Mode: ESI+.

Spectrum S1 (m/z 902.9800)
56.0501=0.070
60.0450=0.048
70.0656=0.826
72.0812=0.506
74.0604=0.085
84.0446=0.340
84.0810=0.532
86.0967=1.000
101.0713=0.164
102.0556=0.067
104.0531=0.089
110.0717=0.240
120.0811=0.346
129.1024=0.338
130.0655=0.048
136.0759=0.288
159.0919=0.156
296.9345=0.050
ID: Fragments with one fitting formula: 159.0919 C10H11N2+, 136.0759 C8H10NO+, 120.0811 C8H10N+, 110.0717 C5H8N3+, 102.0556 C4H8NO2+, 101.0713 C4H9N2O+, 86.0967 C5H12N+, 84.0810 C5H10N+, 84.0446 C4H6NO+, 74.0604 C3H8NO+, 72.0812 C4H10N+, 70.0656 C4H8N+, 56.0501 C3H6N+. Often a marker: 159.0919 (tryptophan immonium), 136.0759 (tyrosine immonium), 120.0811 (phenylalanine immonium); isomers are possible. It comes off at 4.4 min.

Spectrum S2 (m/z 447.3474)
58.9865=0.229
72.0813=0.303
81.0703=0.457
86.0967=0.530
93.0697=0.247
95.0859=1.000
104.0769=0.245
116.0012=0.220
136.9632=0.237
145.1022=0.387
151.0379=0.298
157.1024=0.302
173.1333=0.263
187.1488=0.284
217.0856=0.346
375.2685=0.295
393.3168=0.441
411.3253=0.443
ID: Mass differences fit 3 H2O to 393.3168. Fragments with one fitting formula: 173.1333 C13H17+, 95.0859 C7H11+, 93.0697 C7H9+, 86.0967 C5H12N+, 81.0703 C6H9+, 72.0813 C4H10N+. Often a marker: 86.0967 (leucine or isoleucine immonium); isomers are possible. It comes off at 4.4 min.

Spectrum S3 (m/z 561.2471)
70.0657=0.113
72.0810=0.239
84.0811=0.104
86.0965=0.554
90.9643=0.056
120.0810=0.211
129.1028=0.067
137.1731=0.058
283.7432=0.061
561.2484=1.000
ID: Fragments with one fitting formula: 120.0810 C8H10N+, 86.0965 C5H12N+, 84.0811 C5H10N+, 72.0810 C4H10N+, 70.0657 C4H8N+. Often a marker: 120.0810 (phenylalanine immonium), 86.0965 (leucine or isoleucine immonium), 84.0811 (lysine or pipecolate immonium); isomers are possible. It comes off at 4.5 min.

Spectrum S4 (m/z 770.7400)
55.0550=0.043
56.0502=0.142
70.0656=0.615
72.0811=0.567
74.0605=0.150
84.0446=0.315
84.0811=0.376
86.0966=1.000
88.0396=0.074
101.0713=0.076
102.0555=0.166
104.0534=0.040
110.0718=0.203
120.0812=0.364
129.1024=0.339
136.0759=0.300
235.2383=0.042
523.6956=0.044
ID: Fragments with one fitting formula: 136.0759 C8H10NO+, 120.0812 C8H10N+, 110.0718 C5H8N3+, 102.0555 C4H8NO2+, 101.0713 C4H9N2O+, 88.0396 C3H6NO2+, 86.0966 C5H12N+, 84.0811 C5H10N+, 84.0446 C4H6NO+, 74.0605 C3H8NO+, 72.0811 C4H10N+, 70.0656 C4H8N+, 56.0502 C3H6N+. Often a marker: 136.0759 (tyrosine immonium), 120.0812 (phenylalanine immonium), 110.0718 (histidine immonium); isomers are possible. It comes off at 4.6 min.

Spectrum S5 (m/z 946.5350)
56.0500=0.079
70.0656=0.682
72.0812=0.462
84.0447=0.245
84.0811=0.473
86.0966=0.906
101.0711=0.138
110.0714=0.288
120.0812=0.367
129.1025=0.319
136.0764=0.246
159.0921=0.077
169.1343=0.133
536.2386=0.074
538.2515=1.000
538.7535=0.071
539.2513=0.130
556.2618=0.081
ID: Fragments with one fitting formula: 169.1343 C9H17N2O+, 159.0921 C10H11N2+, 136.0764 C8H10NO+, 120.0812 C8H10N+, 110.0714 C5H8N3+, 101.0711 C4H9N2O+, 86.0966 C5H12N+, 84.0811 C5H10N+, 84.0447 C4H6NO+, 72.0812 C4H10N+, 70.0656 C4H8N+, 56.0500 C3H6N+. Often a marker: 136.0764 (tyrosine immonium), 120.0812 (phenylalanine immonium), 110.0714 (histidine immonium); isomers are possible. It comes off at 4.6 min.

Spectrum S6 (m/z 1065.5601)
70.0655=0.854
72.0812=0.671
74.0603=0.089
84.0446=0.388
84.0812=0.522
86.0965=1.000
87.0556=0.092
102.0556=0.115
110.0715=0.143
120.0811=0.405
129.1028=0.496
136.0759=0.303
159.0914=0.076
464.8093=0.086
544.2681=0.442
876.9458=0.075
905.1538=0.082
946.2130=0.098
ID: Fragments with one fitting formula: 159.0914 C10H11N2+, 136.0759 C8H10NO+, 120.0811 C8H10N+, 110.0715 C5H8N3+, 102.0556 C4H8NO2+, 87.0556 C3H7N2O+, 86.0965 C5H12N+, 84.0812 C5H10N+, 84.0446 C4H6NO+, 74.0603 C3H8NO+, 72.0812 C4H10N+, 70.0655 C4H8N+. Often a marker: 136.0759 (tyrosine immonium), 120.0811 (phenylalanine immonium), 86.0965 (leucine or isoleucine immonium); isomers are possible. It comes off at 4.7 min.

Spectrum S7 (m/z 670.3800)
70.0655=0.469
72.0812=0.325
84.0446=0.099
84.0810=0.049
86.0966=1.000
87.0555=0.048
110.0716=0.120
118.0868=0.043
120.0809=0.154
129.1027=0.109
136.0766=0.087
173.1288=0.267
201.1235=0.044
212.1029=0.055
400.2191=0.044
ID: Ion C34H56NO12+, likely [M+H]+ of C34H55NO12; structure open. This scan alone may not settle the call. (p = 0.84). It comes off at 4.8 min.
Possible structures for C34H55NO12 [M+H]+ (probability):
  C[N+](C)(C)CC(CC(=O)[O-])OC(=O)CCCCCCCCCCCCCCc1cc(O)cc(OC2OC(C(=O)O)C(O)C(O)C2O)c1 (in silico) 18%
  something else 82%
Assigned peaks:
  70.0655: C4H8N+
  72.0812: C4H10N+
  84.0446: C4H6NO+
  84.0810: C5H10N+
  86.0966: C5H12N+
  118.0868: C5H12NO2+
  120.0809: C8H10N+
  136.0766: C8H10NO+
  400.2191: C16H34NO10+

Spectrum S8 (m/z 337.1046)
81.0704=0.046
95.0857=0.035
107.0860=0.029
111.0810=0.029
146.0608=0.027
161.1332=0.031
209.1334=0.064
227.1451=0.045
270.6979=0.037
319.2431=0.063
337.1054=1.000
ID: Best ion formula, uncertain: C18H18NaO5+. It comes off at 4.9 min.

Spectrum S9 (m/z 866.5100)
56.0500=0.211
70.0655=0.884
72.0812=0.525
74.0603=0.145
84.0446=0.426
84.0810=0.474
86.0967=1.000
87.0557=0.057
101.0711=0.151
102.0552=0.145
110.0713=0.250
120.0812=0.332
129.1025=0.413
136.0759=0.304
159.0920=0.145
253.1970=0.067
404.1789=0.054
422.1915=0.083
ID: Fragments with one fitting formula: 159.0920 C10H11N2+, 136.0759 C8H10NO+, 120.0812 C8H10N+, 110.0713 C5H8N3+, 102.0552 C4H8NO2+, 101.0711 C4H9N2O+, 87.0557 C3H7N2O+, 86.0967 C5H12N+, 84.0810 C5H10N+, 84.0446 C4H6NO+, 74.0603 C3H8NO+, 72.0812 C4H10N+, 70.0655 C4H8N+, 56.0500 C3H6N+. Often a marker: 136.0759 (tyrosine immonium), 120.0812 (phenylalanine immonium), 110.0713 (histidine immonium); isomers are possible. It comes off at 5.0 min.

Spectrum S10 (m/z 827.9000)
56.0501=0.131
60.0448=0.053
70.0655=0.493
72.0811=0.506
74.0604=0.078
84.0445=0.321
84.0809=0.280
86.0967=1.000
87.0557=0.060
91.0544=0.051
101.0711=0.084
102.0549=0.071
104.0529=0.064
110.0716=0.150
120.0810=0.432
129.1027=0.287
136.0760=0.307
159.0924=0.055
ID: Fragments with one fitting formula: 159.0924 C10H11N2+, 136.0760 C8H10NO+, 120.0810 C8H10N+, 110.0716 C5H8N3+, 102.0549 C4H8NO2+, 101.0711 C4H9N2O+, 91.0544 C7H7+, 87.0557 C3H7N2O+, 86.0967 C5H12N+, 84.0809 C5H10N+, 84.0445 C4H6NO+, 74.0604 C3H8NO+, 72.0811 C4H10N+, 70.0655 C4H8N+, 60.0448 C2H6NO+, 56.0501 C3H6N+. Often a marker: 136.0760 (tyrosine immonium), 120.0810 (phenylalanine immonium), 110.0716 (histidine immonium); isomers are possible. It comes off at 5.4 min.

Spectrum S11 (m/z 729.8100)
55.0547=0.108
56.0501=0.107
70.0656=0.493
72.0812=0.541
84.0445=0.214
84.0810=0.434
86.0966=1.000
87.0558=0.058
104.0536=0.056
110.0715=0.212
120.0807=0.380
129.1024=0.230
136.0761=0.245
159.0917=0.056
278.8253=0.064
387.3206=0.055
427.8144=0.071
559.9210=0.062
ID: Fragments with one fitting formula: 159.0917 C10H11N2+, 136.0761 C8H10NO+, 120.0807 C8H10N+, 110.0715 C5H8N3+, 87.0558 C3H7N2O+, 86.0966 C5H12N+, 84.0810 C5H10N+, 84.0445 C4H6NO+, 72.0812 C4H10N+, 70.0656 C4H8N+, 56.0501 C3H6N+, 55.0547 C4H7+. Often a marker: 136.0761 (tyrosine immonium), 120.0807 (phenylalanine immonium), 110.0715 (histidine immonium); isomers are possible. It comes off at 5.4 min.

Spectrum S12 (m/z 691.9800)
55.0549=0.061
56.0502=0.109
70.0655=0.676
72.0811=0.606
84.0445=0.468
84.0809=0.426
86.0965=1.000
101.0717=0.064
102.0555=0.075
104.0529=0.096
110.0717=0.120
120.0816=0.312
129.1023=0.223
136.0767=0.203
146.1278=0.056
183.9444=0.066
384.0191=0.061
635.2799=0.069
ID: Fragments with one fitting formula: 120.0816 C8H10N+, 110.0717 C5H8N3+, 102.0555 C4H8NO2+, 101.0717 C4H9N2O+, 86.0965 C5H12N+, 84.0809 C5H10N+, 84.0445 C4H6NO+, 72.0811 C4H10N+, 70.0655 C4H8N+, 56.0502 C3H6N+, 55.0549 C4H7+. Often a marker: 120.0816 (phenylalanine immonium), 86.0965 (leucine or isoleucine immonium), 84.0809 (lysine or pipecolate immonium); isomers are possible. It comes off at 5.4 min.

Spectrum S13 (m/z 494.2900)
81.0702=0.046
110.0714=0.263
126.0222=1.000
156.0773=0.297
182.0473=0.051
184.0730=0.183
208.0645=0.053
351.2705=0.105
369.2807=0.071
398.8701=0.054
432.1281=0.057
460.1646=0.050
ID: Fragments with one fitting formula: 156.0773 C6H10N3O2+, 110.0714 C5H8N3+. Often a marker: 110.0714 (histidine immonium); isomers are possible. It comes off at 5.4 min.

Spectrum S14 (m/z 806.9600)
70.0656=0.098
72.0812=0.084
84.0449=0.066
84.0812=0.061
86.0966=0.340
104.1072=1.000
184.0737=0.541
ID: Fragments with one fitting formula: 104.1072 C5H14NO+, 86.0966 C5H12N+, 84.0812 C5H10N+, 84.0449 C4H6NO+, 72.0812 C4H10N+, 70.0656 C4H8N+. Often a marker: 104.1072 (choline); isomers are possible. It comes off at 6.1 min.

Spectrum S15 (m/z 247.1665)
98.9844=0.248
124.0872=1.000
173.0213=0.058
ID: Best ion formula, uncertain: C12H19N6+. Likely class: Diazines. (p = 0.81). It comes off at 6.7 min.
Assigned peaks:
  124.0872: C6H10N3+ loss of C6H9N3

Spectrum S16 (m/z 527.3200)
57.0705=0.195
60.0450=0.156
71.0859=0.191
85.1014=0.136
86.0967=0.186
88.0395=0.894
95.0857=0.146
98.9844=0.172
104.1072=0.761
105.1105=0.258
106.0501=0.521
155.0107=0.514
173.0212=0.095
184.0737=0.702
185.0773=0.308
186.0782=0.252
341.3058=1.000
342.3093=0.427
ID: Fragments with one fitting formula: 106.0501 C3H8NO3+, 104.1072 C5H14NO+, 95.0857 C7H11+, 88.0395 C3H6NO2+, 86.0967 C5H12N+, 85.1014 C6H13+, 71.0859 C5H11+, 60.0450 C2H6NO+, 57.0705 C4H9+. Often a marker: 104.1072 (choline); isomers are possible. It comes off at 6.9 min.

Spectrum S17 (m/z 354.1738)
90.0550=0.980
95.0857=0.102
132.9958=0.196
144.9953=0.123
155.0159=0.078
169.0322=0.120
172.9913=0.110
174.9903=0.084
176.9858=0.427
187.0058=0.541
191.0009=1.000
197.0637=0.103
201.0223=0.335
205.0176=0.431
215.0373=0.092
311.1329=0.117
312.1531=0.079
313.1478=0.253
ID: Fragments with one fitting formula: 95.0857 C7H11+, 90.0550 C3H8NO2+. It comes off at 7.7 min.

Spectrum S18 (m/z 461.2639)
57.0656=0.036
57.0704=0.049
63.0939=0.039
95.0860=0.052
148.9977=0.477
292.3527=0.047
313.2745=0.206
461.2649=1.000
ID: Tentatively CCCCCCCCCCCCCCCC(=O)OCC(O)COP(=O)(OC)OC or a related isomer (C21H43O7P, [M+Na]+). (p = 0.53). It comes off at 7.9 min.
Possible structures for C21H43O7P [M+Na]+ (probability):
  CCCCCCCCCCCCCCCC(=O)OCC(O)COP(=O)(OC)OC 53%
  CCCCCCCCCCCCCCCC(=O)OCC(O)COP(=O)(O)OCC 22%
  something else 25%
Assigned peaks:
  57.0704: C4H9+
  95.0860: C7H11+
  148.9977: C2H7NaO4P+
  313.2745: C19H37O3+ loss of C2H6NaO4P
  461.2649: C21H43NaO7P+ precursor

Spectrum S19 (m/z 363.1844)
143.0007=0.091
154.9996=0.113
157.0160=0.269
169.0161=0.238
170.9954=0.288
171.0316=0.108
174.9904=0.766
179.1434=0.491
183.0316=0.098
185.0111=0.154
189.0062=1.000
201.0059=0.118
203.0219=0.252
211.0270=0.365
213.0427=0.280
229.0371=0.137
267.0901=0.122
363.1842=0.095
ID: Reads as metal adduct ion. (p = 0.92). It comes off at 8.1 min.

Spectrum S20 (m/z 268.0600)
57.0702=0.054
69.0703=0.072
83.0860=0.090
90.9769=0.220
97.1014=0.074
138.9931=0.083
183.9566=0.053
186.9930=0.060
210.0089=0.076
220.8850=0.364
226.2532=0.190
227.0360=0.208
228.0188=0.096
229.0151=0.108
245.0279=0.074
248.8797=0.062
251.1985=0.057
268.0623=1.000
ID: Fragments with one fitting formula: 83.0860 C6H11+, 69.0703 C5H9+, 57.0702 C4H9+. It comes off at 11.8 min.

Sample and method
Species: Mus musculus
Instrument: Q Exactive
Run details: material: jejunum; method: reverse phase C18, positive ESI, Q Exactive; extract: methanol-water (1:1)
Title: ABX 3D Mouse Plates 1-16
Keywords: 3DMouse
